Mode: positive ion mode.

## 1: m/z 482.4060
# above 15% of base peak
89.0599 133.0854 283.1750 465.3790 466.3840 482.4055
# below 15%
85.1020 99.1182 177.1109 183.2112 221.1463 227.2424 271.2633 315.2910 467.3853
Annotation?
Ion C25H56NO7+, likely [M+NH4]+ of C25H52O7; structure open. Class: Organooxygen compounds. Elutes at 6.8 min.
Candidates for C25H52O7 [M+NH4]+, with the chance of each: CCCCCCCCCCCCCOCCOCCOCCOCCOCCOCCO, p=33%; CC(C)CCCCCCCCCCOCCOCCOCCOCCOCCOCCO, p=15%; not listed, p=52%
Annotated peaks: 482.4055 = C25H56NO7+ precursor; 465.3790 = C25H53O7+; 283.1750 = C12H27O7+; 183.2112 = C13H27+; 85.1020 = C6H13+

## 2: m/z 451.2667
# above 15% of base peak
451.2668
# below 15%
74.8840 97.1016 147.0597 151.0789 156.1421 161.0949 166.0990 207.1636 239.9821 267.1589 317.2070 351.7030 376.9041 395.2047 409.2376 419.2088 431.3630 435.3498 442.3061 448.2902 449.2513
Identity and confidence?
Neutral losses: C4H8 to 395.2047. By mass alone: 97.1016 C7H13+. No formula scored well. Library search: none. Elutes at 6.8 min.

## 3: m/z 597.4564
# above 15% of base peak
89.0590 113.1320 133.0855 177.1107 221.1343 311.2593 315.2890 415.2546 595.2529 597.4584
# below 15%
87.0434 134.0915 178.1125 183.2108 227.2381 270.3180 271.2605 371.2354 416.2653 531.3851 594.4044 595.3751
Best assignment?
Best ion formula, uncertain: C31H65O10+. This scan alone may not settle the call. Elutes at 6.8 min.
Candidates for C31H64O10 [M+H]+, with the chance of each: CCCCCCCCCCCCCOCCOCCOCCOCCOCCOCCOCCOCCOCCO, p=8%; CCCCCCCC(CCCCC)OCCOCCOCCOCCOCCOCCOCCOCCOCCO, p=3%; not listed, p=89%
Annotated peaks: 597.4584 = C31H65O10+ precursor; 415.2546 = C18H39O10+; 315.2890 = C19H39O3+; 311.2593 = C19H35O3+; 183.2108 = C13H27+; 133.0855 = C6H13O3+; 113.1320 = C8H17+; 89.0590 = C4H9O2+; 87.0434 = C4H7O2+

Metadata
Sample origin: Homo sapiens
Acquired on: maXis
Preparation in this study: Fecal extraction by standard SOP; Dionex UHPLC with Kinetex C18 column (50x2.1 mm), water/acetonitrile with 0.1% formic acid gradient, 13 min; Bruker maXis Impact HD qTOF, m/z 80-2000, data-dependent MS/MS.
Material: feces
Project: Danone fermentation study
